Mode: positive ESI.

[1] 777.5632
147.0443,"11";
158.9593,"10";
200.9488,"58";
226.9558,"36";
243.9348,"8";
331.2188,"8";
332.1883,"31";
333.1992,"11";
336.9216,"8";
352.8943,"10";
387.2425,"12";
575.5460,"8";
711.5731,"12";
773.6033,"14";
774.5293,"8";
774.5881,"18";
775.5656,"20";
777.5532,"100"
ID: Tentative composition C44H82KO8+. This ion alone may not settle the call. tR 9.6 min.

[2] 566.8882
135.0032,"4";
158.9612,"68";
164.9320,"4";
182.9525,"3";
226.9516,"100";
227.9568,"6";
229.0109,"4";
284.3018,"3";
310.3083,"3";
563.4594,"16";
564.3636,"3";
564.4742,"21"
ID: Reads as salt cluster ion (C8O8F12Na5+). Confidence 0.86. tR 9.6 min.

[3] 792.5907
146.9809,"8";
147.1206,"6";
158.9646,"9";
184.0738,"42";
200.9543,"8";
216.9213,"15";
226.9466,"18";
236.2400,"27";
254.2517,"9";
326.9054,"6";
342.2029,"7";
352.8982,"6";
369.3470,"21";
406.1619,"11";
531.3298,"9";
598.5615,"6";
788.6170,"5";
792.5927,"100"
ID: A weak lead: PC O-38:6, C46H82NO7P, [M+H]+. tR 9.0 min.

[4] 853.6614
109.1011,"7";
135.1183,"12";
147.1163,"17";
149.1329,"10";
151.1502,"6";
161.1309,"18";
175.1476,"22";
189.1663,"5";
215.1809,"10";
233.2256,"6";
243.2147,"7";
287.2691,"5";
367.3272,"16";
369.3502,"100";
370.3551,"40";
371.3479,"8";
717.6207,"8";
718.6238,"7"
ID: By mass alone: 149.1329 C11H17+, 109.1011 C8H13+. tR 9.2 min.

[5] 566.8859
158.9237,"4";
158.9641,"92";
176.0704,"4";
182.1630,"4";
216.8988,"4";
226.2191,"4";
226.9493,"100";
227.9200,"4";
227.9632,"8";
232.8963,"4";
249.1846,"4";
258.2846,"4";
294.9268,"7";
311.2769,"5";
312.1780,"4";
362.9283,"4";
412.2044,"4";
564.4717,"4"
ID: Likely inorganic or metal-containing ion. Confidence 0.80. tR 9.6 min.

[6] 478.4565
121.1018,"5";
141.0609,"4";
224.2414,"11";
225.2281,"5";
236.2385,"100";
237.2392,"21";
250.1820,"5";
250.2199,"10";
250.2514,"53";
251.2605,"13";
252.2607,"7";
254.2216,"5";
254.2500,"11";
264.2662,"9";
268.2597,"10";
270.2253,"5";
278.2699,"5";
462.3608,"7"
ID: Probably Cer 31:1;O2, C31H61NO3, as [M+H-H2O]+. This scan alone may not settle the call. Confidence 0.82. tR 8.7 min.
Peaks: m/z 121.1018 C9H13+; m/z 236.2385 C16H30N+; m/z 250.2514 C17H32N+; m/z 264.2662 C18H34N+

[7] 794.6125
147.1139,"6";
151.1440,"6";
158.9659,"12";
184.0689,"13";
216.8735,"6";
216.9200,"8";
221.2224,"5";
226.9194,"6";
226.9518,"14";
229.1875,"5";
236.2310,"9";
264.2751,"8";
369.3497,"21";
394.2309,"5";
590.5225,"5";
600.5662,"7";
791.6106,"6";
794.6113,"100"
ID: Composition C44H85NNaO9+; not identified further. This ion alone may not settle the call. tR 9.4 min.

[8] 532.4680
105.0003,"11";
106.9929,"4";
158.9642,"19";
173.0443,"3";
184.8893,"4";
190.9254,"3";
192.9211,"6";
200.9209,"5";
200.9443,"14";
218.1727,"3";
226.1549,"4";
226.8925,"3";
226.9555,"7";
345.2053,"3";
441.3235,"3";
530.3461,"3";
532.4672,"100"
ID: Tentative composition C34H62NO3+. This scan alone may not settle the call. tR 8.9 min.

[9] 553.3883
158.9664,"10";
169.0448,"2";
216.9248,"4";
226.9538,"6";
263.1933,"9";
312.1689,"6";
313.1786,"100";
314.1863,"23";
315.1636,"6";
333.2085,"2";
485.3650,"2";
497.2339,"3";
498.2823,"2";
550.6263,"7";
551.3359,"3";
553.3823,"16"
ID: Tentative composition C30H58NaO5S+. Confidence 0.71. tR 8.9 min.
Peaks: m/z 313.1786 C15H30NaO3S+; m/z 315.1636 C16H27O4S+; m/z 553.3823 C30H58NaO5S+ precursor
Candidates for C30H58O5S [M+Na]+, with the chance of each: 37% Didodecyl 3,3'-sulphinylbispropionate, CCCCCCCCCCCCOC(=O)CC[S+]([O-])CCC(=O)OCCCCCCCCCCCC; 63% not listed

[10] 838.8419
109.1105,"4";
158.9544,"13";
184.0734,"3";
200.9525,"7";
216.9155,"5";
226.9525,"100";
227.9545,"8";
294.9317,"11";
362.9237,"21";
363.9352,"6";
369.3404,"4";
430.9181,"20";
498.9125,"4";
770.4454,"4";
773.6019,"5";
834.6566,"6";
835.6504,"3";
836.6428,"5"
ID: Reads as salt cluster ion (C12H8O20F6Na11+). Confidence 0.89. tR 9.6 min.

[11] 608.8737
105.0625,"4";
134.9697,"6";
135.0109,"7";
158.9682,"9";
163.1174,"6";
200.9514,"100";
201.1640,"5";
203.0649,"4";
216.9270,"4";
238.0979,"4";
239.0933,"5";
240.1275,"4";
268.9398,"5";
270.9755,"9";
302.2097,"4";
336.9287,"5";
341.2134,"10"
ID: Likely inorganic or metal-containing ion. This scan alone may not settle the call. Confidence 0.78. tR 9.6 min.

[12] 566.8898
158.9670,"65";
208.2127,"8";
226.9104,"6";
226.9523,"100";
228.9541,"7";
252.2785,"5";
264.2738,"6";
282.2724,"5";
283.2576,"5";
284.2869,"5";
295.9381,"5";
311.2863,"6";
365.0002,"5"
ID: Reads as salt cluster ion (C8H8O16Na9+). Confidence 0.57. tR 9.5 min.

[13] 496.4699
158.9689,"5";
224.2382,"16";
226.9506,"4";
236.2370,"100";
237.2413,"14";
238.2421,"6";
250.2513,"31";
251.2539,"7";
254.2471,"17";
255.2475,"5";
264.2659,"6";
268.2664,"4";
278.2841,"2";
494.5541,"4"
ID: A weak lead: Cer 31:1;O2, C31H61NO3, [M+H]+. Confidence 0.66. tR 8.7 min.
Peaks: m/z 224.2382 C15H30N+; m/z 236.2370 C16H30N+; m/z 250.2513 C17H32N+; m/z 254.2471 C16H32NO+; m/z 264.2659 C18H34N+

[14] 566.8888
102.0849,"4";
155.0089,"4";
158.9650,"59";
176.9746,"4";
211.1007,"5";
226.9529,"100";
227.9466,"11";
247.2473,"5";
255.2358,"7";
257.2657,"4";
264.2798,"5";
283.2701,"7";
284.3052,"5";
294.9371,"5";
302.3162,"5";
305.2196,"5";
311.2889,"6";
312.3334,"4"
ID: Reads as salt cluster ion (C8O8F12Na5+). Confidence 0.53. tR 9.5 min.

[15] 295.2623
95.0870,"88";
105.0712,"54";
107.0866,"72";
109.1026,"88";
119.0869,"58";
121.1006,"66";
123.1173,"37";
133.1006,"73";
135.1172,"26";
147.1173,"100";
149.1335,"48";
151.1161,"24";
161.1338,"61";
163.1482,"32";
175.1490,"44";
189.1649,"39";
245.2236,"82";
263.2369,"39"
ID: Composition C19H35O2+; not identified further. Likely class: Fatty Acyls. Confidence 1.00. tR 8.0 min.
Peaks: m/z 105.0712 C8H9+ loss of C11H26O2; m/z 107.0866 C8H11+ loss of C11H24O2; m/z 119.0869 C9H11+ loss of C10H24O2; m/z 121.1006 C9H13+ loss of C10H22O2; m/z 123.1173 C9H15+ loss of C10H20O2; m/z 133.1006 C10H13+ loss of C9H22O2; m/z 135.1172 C10H15+ loss of C9H20O2; m/z 147.1173 C11H15+ loss of C8H20O2; m/z 149.1335 C11H17+ loss of C8H18O2; m/z 163.1482 C12H19+ loss of C7H16O2; m/z 263.2369 C18H31O+ loss of CH4O

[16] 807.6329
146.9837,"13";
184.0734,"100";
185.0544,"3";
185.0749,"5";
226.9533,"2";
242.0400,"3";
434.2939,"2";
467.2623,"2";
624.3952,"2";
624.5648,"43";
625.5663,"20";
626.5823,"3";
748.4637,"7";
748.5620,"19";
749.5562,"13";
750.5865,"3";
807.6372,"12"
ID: Tentative composition C45H89N2NaO6P+. Confidence 0.65. tR 7.8 min.
Peaks: m/z 146.9837 C4H4O4P+; m/z 748.5620 C42H80NNaO6P+ loss of C3H9N; m/z 749.5562 C41H79N2NaO6P+ loss of C4H10; m/z 807.6372 C45H89N2NaO6P+ precursor

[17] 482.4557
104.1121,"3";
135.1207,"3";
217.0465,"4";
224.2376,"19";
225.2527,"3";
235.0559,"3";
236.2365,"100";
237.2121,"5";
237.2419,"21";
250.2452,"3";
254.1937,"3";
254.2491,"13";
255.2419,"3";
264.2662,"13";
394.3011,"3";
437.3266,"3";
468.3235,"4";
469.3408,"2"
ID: Probably Cer 30:1;O2, C30H59NO3, as [M+H]+. Confidence 0.73. tR 8.5 min.
Peaks: m/z 224.2376 C15H30N+; m/z 236.2365 C16H30N+; m/z 254.2491 C16H32NO+; m/z 264.2662 C18H34N+

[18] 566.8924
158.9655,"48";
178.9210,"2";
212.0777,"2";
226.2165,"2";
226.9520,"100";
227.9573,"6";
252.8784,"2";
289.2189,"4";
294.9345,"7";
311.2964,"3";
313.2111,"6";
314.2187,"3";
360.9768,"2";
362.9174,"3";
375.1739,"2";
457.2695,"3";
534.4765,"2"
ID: Likely inorganic or metal-containing ion. Confidence 0.80. tR 9.5 min.

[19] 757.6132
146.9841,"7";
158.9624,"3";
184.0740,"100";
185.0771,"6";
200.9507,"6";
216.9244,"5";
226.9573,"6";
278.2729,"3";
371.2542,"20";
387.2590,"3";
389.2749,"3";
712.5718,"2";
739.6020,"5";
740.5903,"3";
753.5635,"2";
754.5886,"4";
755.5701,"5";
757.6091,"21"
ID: Tentative composition C43H86N2O6P+. Confidence 0.59. tR 8.6 min.
Peaks: m/z 146.9841 C4H4O4P+

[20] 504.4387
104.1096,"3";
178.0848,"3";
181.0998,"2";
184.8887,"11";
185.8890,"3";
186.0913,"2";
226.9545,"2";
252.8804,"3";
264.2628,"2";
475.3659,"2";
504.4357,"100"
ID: Composition C30H59NNaO3+; not identified further. This ion alone may not settle the call. tR 8.5 min.

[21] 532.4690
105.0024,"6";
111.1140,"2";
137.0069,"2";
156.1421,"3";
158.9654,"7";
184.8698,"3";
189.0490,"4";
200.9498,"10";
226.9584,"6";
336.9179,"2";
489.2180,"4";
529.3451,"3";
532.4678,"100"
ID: Tentative composition C34H62NO3+. This scan alone may not settle the call. tR 8.9 min.

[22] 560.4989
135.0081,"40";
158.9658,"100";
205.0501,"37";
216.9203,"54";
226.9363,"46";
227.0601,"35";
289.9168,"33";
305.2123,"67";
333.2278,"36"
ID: Tentative composition C36H66NO3+. This scan alone may not settle the call. tR 9.4 min.

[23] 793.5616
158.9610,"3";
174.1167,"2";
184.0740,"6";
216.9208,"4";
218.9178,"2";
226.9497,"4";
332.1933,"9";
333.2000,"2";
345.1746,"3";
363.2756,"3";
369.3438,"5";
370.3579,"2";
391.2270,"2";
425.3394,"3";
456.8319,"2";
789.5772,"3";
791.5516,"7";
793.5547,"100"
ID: Tentative composition C45H79NO8P+. What was isolated is the M+1 isotope of that ion. tR 9.3 min.

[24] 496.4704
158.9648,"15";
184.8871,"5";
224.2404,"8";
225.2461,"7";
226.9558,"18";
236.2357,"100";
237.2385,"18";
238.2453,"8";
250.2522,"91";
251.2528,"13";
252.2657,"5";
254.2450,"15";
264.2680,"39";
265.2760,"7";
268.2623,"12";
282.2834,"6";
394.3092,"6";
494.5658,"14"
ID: Likely formula C31H61NO3 ([M+H]+, ion C31H62NO3+). Likely class: Sphingolipids. Confidence 0.90. tR 8.7 min.
Peaks: m/z 236.2357 C16H30N+; m/z 250.2522 C17H32N+; m/z 254.2450 C16H32NO+; m/z 264.2680 C18H34N+; m/z 268.2623 C17H34NO+

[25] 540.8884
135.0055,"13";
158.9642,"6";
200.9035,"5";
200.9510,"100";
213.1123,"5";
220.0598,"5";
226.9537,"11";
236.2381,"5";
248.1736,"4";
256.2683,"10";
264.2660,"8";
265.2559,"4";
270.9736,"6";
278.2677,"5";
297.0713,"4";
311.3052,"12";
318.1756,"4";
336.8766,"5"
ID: Likely inorganic or metal-containing ion. Confidence 0.80. tR 9.3 min.

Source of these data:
Source given for the study: animalia
Acquired on: maXis
Preparation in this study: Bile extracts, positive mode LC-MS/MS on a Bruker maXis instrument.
Method: positive mode LC-MS/MS, maXis
Material: bile
Study: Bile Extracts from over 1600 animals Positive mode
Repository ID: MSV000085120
